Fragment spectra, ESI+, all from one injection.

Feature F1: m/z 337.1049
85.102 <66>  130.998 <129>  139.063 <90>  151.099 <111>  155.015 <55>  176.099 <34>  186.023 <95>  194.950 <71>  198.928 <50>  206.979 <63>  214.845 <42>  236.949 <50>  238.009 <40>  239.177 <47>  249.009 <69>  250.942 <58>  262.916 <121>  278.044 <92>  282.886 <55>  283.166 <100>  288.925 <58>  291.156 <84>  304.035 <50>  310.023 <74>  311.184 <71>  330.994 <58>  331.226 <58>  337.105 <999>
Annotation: Ion formula probably C18H18NaO5+. This ion alone may not settle the call. It comes off at 3.3 min.

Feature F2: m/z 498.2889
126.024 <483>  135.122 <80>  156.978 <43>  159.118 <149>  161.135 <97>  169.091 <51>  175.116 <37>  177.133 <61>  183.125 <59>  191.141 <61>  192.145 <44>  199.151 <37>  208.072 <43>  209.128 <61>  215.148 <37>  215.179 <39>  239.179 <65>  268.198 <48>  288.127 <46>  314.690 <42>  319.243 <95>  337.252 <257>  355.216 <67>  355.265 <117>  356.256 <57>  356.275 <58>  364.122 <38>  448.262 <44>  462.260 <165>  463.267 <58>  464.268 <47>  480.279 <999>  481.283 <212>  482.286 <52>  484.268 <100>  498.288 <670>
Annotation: Likely formula C26H43NO6S ([M+H]+, ion C26H44NO6S+). Likely class: Steroids and steroid derivatives. It comes off at 3.6 min.
Assigned peaks: 498.288: C26H44NO6S+ (precursor) | 480.279: C26H42NO5S+ (H2O lost) | 355.265: C24H35O2+ | 355.216: C16H35O6S+ | 319.243: C24H31+ | 288.127: C13H22NO4S+ | 159.118: C12H15+

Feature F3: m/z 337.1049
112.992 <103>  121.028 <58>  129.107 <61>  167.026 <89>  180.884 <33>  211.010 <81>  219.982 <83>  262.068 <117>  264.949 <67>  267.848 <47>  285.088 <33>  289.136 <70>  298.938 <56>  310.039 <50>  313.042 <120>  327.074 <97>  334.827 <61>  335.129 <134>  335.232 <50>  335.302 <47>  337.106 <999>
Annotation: The ion is C18H18NaO5+. This ion alone may not settle the call. It comes off at 2.8 min.

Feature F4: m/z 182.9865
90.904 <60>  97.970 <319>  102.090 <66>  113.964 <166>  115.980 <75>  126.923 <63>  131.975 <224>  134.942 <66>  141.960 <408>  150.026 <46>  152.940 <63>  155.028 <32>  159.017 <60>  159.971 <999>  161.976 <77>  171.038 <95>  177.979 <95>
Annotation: Likely inorganic or metal-containing ion. It comes off at 2.8 min.

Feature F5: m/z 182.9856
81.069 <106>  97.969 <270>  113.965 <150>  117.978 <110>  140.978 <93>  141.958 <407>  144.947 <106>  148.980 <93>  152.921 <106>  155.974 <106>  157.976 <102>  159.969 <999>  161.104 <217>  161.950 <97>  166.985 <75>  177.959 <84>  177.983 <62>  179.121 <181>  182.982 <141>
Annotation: Likely inorganic or metal-containing ion. It comes off at 3.2 min.

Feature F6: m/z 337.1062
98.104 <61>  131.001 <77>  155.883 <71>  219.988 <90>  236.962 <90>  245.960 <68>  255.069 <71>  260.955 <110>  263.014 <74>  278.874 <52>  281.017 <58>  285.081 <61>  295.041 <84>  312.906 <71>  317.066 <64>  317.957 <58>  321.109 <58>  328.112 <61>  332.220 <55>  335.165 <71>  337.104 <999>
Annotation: Ion formula probably C18H18NaO5+. This ion alone may not settle the call. It comes off at 2.8 min.

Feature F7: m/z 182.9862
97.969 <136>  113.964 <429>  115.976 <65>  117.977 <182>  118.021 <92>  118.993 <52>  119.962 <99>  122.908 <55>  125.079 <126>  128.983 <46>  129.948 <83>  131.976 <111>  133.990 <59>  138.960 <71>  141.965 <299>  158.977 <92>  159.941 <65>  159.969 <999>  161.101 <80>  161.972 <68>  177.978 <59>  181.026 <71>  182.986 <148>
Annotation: Likely inorganic or metal-containing ion. It comes off at 3.3 min.

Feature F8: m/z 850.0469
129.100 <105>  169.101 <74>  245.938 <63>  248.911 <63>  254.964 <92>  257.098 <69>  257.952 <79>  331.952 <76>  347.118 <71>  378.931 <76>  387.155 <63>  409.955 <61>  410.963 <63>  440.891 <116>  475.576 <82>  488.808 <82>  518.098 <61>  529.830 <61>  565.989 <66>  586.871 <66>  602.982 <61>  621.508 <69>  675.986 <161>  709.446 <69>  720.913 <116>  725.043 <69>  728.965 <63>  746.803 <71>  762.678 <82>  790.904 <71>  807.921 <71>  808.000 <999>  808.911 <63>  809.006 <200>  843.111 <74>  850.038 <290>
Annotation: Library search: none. No formula scored well. Mass differences fit C3H6 to 808.000. Low-mass fragments fit 169.101 C13H13+. It comes off at 3.0 min.

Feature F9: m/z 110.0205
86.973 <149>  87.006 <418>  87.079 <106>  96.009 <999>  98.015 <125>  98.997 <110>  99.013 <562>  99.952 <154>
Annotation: Reads as magnesium adduct ion (MgC2H4N3O+). A better scan would help confirm this. It comes off at 3.0 min.

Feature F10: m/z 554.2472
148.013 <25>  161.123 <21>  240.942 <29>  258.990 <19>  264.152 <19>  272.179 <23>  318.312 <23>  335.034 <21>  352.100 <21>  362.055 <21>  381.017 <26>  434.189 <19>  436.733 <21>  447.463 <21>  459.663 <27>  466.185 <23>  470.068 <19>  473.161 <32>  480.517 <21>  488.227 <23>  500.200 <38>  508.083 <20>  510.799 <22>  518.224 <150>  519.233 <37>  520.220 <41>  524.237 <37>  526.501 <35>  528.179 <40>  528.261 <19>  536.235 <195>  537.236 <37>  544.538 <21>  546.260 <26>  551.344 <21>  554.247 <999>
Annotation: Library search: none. Tentative formulas, best first: C30H34F2N3O5+ 0.17. Mass differences fit CH2O to 524.237. It comes off at 3.6 min.

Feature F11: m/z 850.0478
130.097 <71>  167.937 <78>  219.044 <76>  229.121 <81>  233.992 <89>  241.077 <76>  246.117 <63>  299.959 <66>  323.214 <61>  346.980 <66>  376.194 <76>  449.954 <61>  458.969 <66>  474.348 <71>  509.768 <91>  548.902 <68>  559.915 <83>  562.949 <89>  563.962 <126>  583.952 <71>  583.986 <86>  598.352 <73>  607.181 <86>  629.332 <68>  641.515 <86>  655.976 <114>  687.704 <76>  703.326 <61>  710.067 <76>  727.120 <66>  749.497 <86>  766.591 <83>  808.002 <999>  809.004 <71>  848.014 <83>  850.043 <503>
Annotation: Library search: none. No formula scored well. Mass differences fit C3H6 to 808.002. Low-mass fragments fit 130.097 C5H12N3O+. It comes off at 2.8 min.

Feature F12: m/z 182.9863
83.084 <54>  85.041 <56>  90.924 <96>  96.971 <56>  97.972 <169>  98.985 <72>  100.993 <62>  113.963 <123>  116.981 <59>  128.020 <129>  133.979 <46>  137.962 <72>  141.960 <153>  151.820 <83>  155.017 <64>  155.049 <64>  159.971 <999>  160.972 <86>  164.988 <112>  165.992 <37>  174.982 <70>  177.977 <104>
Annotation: Likely inorganic or metal-containing ion. A better scan would help confirm this. It comes off at 2.9 min.

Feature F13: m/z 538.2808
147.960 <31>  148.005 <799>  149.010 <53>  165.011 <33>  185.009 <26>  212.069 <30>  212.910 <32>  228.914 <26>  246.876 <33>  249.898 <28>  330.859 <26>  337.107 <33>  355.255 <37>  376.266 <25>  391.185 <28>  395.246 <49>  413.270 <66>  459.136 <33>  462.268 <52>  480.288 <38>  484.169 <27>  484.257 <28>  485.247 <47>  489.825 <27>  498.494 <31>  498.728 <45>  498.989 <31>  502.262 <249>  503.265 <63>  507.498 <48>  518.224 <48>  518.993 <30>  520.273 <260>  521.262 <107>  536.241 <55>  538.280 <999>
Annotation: Likely formula C26H45NO7S ([M+Na]+, ion C26H45NNaO7S+). Likely class: Steroids and steroid derivatives. It comes off at 3.6 min.
Assigned peaks: 538.280: C26H45NNaO7S+ (precursor) | 520.273: C26H43NNaO6S+ (H2O lost) | 413.270: C21H42NaO4S+ | 148.005: C2H7NNaO3S+

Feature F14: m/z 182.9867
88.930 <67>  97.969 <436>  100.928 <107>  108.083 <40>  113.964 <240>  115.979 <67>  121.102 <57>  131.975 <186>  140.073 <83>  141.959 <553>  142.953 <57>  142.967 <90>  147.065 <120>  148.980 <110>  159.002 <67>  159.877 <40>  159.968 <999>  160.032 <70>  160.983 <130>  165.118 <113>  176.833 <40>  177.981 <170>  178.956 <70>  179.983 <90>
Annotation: Likely inorganic or metal-containing ion. It comes off at 3.0 min.

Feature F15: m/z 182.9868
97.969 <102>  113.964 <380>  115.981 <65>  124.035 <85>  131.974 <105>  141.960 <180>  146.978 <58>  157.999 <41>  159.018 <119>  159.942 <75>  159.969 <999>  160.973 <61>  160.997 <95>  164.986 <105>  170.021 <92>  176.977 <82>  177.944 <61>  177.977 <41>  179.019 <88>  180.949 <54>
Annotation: Likely inorganic or metal-containing ion. It comes off at 3.3 min.

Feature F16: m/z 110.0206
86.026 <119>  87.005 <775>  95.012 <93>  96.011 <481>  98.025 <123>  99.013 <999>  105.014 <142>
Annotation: Reads as magnesium adduct ion (MgC2H4N3O+). A better scan would help confirm this. It comes off at 2.8 min.

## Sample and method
Species: Mus musculus
Mass spectrometer: maXis
Study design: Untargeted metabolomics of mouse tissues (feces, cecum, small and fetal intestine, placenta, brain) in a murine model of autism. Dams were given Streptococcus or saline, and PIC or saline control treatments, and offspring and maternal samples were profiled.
Material: small intestine
Project: CalTech murine model autism study
Repository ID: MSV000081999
